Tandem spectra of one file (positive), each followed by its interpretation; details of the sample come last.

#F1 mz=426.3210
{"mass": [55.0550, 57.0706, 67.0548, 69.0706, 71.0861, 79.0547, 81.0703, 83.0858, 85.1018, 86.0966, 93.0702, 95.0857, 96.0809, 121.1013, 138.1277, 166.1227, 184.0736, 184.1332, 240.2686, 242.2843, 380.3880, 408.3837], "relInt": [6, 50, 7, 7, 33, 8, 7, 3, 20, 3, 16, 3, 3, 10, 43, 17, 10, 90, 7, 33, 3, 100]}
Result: Composition C24H44NO5+; not identified further. This scan alone may not settle the call. (p = 0.96). RT 531 s.
Fragment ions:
- 242.2843 = C16H36N+
- 240.2686 = C16H34N+
- 184.1332 = C10H18NO2+
- 166.1227 = C10H16NO+
- 138.1277 = C9H16N+
- 121.1013 = C9H13+
- 93.0702 = C7H9+
- 85.1018 = C6H13+
- 81.0703 = C6H9+
- 79.0547 = C6H7+
- 71.0861 = C5H11+
- 69.0706 = C5H9+
- 67.0548 = C5H7+
- 57.0706 = C4H9+
- 55.0550 = C4H7+

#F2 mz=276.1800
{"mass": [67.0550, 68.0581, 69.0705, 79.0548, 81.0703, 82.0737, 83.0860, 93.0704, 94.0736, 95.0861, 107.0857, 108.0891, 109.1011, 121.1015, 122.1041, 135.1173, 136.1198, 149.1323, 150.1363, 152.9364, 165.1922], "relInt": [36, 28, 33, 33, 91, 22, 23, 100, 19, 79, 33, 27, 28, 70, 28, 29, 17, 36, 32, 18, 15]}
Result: Ion formula probably C13H26NO5+. (p = 0.53). RT 523 s.
Fragment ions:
- 149.1323 = C11H17+
- 135.1173 = C10H15+
- 121.1015 = C9H13+
- 109.1011 = C8H13+
- 107.0857 = C8H11+
- 95.0861 = C7H11+
- 93.0704 = C7H9+
- 83.0860 = C6H11+
- 81.0703 = C6H9+
- 79.0548 = C6H7+
- 69.0705 = C5H9+
- 67.0550 = C5H7+

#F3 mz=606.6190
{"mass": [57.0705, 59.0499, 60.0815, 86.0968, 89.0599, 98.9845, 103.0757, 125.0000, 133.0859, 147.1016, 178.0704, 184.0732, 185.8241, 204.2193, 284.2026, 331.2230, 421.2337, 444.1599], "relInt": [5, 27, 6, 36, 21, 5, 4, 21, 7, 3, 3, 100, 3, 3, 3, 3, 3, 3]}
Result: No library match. No confident formula. Fragments with one fitting formula: 89.0599 C4H9O2+, 86.0968 C5H12N+, 60.0815 C3H10N+, 59.0499 C3H7O+. Often a marker: 89.0599 (polyethylene glycol unit); isomers are possible. RT 498 s.

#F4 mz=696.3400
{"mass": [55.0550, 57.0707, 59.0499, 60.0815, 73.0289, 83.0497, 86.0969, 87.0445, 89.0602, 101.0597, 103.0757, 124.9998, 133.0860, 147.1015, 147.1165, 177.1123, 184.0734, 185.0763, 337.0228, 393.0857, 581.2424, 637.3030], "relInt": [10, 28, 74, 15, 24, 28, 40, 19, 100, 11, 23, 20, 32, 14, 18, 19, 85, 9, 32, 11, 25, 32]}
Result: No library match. Candidate ion formulas, none certain: C38H50NO11+ (score 0.12, explains 96%). Fragments with one fitting formula: 89.0602 C4H9O2+, 87.0445 C4H7O2+, 86.0969 C5H12N+, 73.0289 C3H5O2+, 60.0815 C3H10N+, 59.0499 C3H7O+, 57.0707 C4H9+, 55.0550 C4H7+. Often a marker: 89.0602 (polyethylene glycol unit); isomers are possible. RT 513 s.

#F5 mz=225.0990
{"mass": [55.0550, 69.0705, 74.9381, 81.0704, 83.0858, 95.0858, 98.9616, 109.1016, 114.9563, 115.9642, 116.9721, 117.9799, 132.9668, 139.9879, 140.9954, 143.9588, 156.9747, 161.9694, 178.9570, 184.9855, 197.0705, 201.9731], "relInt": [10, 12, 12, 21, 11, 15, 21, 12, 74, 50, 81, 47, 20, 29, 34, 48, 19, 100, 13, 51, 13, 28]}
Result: Reads as inorganic or metal-containing ion. This scan alone may not settle the call. (p = 0.78). RT 509 s.

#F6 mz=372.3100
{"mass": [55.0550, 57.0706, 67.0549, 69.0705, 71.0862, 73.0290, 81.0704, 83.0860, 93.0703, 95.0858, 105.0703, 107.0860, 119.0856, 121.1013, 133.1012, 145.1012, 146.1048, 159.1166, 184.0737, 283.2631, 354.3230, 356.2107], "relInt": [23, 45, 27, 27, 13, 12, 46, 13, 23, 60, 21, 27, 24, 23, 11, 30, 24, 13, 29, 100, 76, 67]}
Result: Ion formula probably C21H42NO4+. This scan alone may not settle the call. (p = 0.76). RT 556 s.
Fragment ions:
- 283.2631 = C18H35O2+
- 159.1166 = C12H15+
- 145.1012 = C11H13+
- 133.1012 = C10H13+
- 121.1013 = C9H13+
- 119.0856 = C9H11+
- 107.0860 = C8H11+
- 105.0703 = C8H9+
- 95.0858 = C7H11+
- 93.0703 = C7H9+
- 83.0860 = C6H11+
- 81.0704 = C6H9+
- 73.0290 = C3H5O2+
- 71.0862 = C5H11+
- 69.0705 = C5H9+
- 67.0549 = C5H7+
- 57.0706 = C4H9+
- 55.0550 = C4H7+

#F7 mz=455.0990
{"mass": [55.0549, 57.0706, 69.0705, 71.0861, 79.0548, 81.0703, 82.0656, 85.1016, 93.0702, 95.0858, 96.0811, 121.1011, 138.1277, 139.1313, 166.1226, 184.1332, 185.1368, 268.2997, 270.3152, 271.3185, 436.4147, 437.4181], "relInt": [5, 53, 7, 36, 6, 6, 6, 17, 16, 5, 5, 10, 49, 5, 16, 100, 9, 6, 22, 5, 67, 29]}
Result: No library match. No confident formula. Fragments with one fitting formula: 93.0702 C7H9+, 85.1016 C6H13+, 82.0656 C5H8N+, 81.0703 C6H9+, 79.0548 C6H7+, 71.0861 C5H11+, 69.0705 C5H9+, 57.0706 C4H9+. RT 562 s.

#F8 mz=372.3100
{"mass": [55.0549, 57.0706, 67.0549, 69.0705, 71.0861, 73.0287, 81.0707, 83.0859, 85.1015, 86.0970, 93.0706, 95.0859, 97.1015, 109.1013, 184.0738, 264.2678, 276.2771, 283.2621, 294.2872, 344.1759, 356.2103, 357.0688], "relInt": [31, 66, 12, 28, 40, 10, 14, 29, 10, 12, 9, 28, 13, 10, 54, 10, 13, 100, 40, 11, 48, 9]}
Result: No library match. No confident formula. Fragments with one fitting formula: 109.1013 C8H13+, 97.1015 C7H13+, 95.0859 C7H11+, 93.0706 C7H9+, 86.0970 C5H12N+, 85.1015 C6H13+, 83.0859 C6H11+, 81.0707 C6H9+, 73.0287 C3H5O2+, 71.0861 C5H11+, 69.0705 C5H9+, 67.0549 C5H7+, 57.0706 C4H9+, 55.0549 C4H7+. RT 523 s.

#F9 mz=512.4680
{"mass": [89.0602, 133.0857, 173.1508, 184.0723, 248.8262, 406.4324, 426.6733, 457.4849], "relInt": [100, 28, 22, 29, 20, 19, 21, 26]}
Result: Ion formula probably C31H62NO4+. This scan alone may not settle the call. RT 574 s.

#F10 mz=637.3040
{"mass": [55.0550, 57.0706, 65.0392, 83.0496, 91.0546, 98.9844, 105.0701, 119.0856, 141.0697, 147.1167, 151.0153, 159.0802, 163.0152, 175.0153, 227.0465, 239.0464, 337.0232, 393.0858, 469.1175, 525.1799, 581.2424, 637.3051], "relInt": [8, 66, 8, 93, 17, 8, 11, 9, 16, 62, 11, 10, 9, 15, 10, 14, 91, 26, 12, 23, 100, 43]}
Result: Ion formula probably C33H51O8P2+. (p = 0.66). RT 511 s.
Fragment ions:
- 637.3051 = precursor
- 581.2424 = C29H43O8P2+
- 525.1799 = C25H35O8P2+
- 469.1175 = C21H27O8P2+
- 393.0858 = C15H23O8P2+
- 227.0465 = C10H12O4P+
- 175.0153 = C6H8O4P+
- 163.0152 = C5H8O4P+
- 159.0802 = C11H11O+
- 151.0153 = C4H8O4P+
- 147.1167 = C11H15+
- 141.0697 = C11H9+
- 119.0856 = C9H11+
- 105.0701 = C8H9+
- 98.9844 = H4O4P+
- 91.0546 = C7H7+
- 83.0496 = C5H7O+
- 65.0392 = C5H5+
- 57.0706 = C4H9+
- 55.0550 = C4H7+

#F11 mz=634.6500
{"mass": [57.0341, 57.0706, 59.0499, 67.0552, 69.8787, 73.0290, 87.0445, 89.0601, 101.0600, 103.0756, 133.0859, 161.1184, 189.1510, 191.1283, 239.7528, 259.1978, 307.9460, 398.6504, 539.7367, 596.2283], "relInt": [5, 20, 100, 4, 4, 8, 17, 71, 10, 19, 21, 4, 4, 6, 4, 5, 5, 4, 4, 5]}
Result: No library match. No confident formula. Fragments with one fitting formula: 89.0601 C4H9O2+, 87.0445 C4H7O2+, 73.0290 C3H5O2+, 59.0499 C3H7O+, 57.0706 C4H9+, 57.0341 C3H5O+. Often a marker: 89.0601 (polyethylene glycol unit); isomers are possible. RT 605 s.

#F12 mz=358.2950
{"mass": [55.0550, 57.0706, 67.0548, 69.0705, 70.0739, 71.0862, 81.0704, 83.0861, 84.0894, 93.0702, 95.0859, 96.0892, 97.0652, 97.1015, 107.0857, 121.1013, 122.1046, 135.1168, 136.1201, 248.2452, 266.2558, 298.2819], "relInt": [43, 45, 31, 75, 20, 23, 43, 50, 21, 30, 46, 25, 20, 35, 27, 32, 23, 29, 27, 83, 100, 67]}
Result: Composition C20H40NO4+; not identified further. This scan alone may not settle the call. (p = 0.92). RT 543 s.
Fragment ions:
- 135.1168 = C10H15+
- 121.1013 = C9H13+
- 107.0857 = C8H11+
- 97.1015 = C7H13+
- 97.0652 = C6H9O+
- 95.0859 = C7H11+
- 93.0702 = C7H9+
- 83.0861 = C6H11+
- 81.0704 = C6H9+
- 71.0862 = C5H11+
- 69.0705 = C5H9+
- 67.0548 = C5H7+
- 57.0706 = C4H9+
- 55.0550 = C4H7+

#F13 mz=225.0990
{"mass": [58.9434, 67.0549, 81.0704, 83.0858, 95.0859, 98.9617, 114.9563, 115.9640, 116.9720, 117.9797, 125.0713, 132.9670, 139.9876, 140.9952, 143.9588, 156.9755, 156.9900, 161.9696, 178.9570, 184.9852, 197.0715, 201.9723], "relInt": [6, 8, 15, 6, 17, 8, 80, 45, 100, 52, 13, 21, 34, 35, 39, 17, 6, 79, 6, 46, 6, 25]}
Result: Reads as inorganic or metal-containing ion. This scan alone may not settle the call. (p = 0.78). RT 557 s.

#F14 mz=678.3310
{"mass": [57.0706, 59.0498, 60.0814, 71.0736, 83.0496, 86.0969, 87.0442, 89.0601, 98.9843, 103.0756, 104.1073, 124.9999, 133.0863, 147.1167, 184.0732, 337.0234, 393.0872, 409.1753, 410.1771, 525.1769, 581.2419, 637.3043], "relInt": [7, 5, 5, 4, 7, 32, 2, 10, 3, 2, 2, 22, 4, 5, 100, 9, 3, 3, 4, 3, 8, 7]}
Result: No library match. No confident formula. Fragments with one fitting formula: 89.0601 C4H9O2+, 86.0969 C5H12N+, 60.0814 C3H10N+, 59.0498 C3H7O+, 57.0706 C4H9+. RT 511 s.

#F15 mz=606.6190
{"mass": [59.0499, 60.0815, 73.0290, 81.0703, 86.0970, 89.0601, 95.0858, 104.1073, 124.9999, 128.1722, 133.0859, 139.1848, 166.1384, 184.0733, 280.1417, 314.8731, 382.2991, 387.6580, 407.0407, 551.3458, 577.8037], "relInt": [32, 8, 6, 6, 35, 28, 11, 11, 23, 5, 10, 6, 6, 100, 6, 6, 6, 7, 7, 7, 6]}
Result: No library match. No confident formula. Fragments with one fitting formula: 104.1073 C5H14NO+, 95.0858 C7H11+, 89.0601 C4H9O2+, 86.0970 C5H12N+, 81.0703 C6H9+, 73.0290 C3H5O2+, 60.0815 C3H10N+, 59.0499 C3H7O+. Often a marker: 89.0601 (polyethylene glycol unit); isomers are possible. RT 531 s.

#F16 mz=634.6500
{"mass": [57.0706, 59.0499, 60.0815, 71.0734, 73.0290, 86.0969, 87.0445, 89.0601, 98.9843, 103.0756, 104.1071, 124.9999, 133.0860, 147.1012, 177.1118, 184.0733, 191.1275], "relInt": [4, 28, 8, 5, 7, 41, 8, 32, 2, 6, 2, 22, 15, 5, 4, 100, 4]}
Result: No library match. No confident formula. Fragments with one fitting formula: 89.0601 C4H9O2+, 87.0445 C4H7O2+, 86.0969 C5H12N+, 73.0290 C3H5O2+, 60.0815 C3H10N+, 59.0499 C3H7O+. Often a marker: 89.0601 (polyethylene glycol unit); isomers are possible. RT 538 s.

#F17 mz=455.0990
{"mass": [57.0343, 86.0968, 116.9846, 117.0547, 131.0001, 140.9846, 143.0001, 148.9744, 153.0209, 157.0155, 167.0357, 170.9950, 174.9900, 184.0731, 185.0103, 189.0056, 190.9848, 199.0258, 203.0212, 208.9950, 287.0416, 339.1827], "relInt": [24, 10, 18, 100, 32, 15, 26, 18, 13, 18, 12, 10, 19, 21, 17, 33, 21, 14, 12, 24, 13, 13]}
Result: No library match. No confident formula. Fragments with one fitting formula: 117.0547 C5H9O3+, 86.0968 C5H12N+, 57.0343 C3H5O+. RT 500 s.

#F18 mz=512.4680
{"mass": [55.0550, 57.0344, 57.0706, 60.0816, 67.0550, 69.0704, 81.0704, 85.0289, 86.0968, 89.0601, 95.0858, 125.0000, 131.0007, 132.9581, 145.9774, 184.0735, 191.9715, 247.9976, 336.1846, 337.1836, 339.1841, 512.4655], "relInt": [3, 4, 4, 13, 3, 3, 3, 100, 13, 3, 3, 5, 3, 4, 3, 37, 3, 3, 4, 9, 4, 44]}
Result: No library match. No confident formula. Fragments with one fitting formula: 86.0968 C5H12N+, 85.0289 C4H5O2+, 60.0816 C3H10N+. Often a marker: 85.0289 (the acylcarnitine marker); isomers are possible. RT 504 s.

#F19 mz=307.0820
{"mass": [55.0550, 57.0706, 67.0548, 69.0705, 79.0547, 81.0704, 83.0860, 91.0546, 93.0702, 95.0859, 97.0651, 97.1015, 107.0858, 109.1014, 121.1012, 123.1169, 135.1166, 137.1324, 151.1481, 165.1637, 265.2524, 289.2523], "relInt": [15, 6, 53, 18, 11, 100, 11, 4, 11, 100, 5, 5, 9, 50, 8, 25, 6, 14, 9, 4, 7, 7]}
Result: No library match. Candidate ion formulas, none certain: C15H15O7+ (score 0.65, explains 86%). Assuming C15H15O7+: assigned ions: 107.0858 C8H11+, 97.0651 C6H9O+, 95.0859 C7H11+, 93.0702 C7H9+, 81.0704 C6H9+, 79.0547 C6H7+, 69.0705 C5H9+, 67.0548 C5H7+, 57.0706 C4H9+, 55.0550 C4H7+. RT 491 s.

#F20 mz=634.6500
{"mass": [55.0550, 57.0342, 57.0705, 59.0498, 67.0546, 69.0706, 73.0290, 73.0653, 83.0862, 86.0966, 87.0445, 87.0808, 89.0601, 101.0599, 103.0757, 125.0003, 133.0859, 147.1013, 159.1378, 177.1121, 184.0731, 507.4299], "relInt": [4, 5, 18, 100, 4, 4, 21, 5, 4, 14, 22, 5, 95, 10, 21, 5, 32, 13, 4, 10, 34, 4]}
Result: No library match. No confident formula. Fragments with one fitting formula: 89.0601 C4H9O2+, 87.0445 C4H7O2+, 86.0966 C5H12N+, 73.0290 C3H5O2+, 59.0498 C3H7O+, 57.0705 C4H9+. Often a marker: 89.0601 (polyethylene glycol unit); isomers are possible. RT 573 s.

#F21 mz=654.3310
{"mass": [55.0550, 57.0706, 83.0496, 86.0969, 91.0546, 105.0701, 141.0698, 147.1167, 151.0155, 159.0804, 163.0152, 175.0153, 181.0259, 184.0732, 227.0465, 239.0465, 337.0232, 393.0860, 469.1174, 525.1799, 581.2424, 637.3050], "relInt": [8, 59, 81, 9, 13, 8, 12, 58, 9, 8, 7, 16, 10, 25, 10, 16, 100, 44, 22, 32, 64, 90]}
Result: Ion formula probably C33H54NO8P2+. (p = 0.79). RT 511 s.
Fragment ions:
- 637.3050 = C33H51O8P2+
- 581.2424 = C29H43O8P2+
- 525.1799 = C25H35O8P2+
- 469.1174 = C21H27O8P2+
- 393.0860 = C15H23O8P2+
- 227.0465 = C10H12O4P+
- 181.0259 = C5H10O5P+
- 175.0153 = C6H8O4P+
- 163.0152 = C5H8O4P+
- 159.0804 = C11H11O+
- 151.0155 = C4H8O4P+
- 147.1167 = C11H15+
- 141.0698 = C11H9+
- 105.0701 = C8H9+
- 91.0546 = C7H7+
- 83.0496 = C5H7O+
- 57.0706 = C4H9+
- 55.0550 = C4H7+

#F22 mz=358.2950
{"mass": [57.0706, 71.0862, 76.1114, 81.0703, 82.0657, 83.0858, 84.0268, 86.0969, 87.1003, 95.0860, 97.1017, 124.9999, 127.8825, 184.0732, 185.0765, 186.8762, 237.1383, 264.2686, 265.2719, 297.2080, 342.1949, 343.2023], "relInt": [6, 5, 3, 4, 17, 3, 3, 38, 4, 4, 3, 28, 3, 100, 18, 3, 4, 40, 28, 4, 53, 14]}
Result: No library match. No confident formula. Fragments with one fitting formula: 86.0969 C5H12N+, 82.0657 C5H8N+, 57.0706 C4H9+. RT 576 s.

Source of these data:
Source: Papio
Mass spectrometer: Q Exactive
Preparation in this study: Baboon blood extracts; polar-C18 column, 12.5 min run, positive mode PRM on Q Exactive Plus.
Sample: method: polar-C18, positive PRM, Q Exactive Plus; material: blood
Project: Massive UTEP BB Pos PRM 04192019
Repository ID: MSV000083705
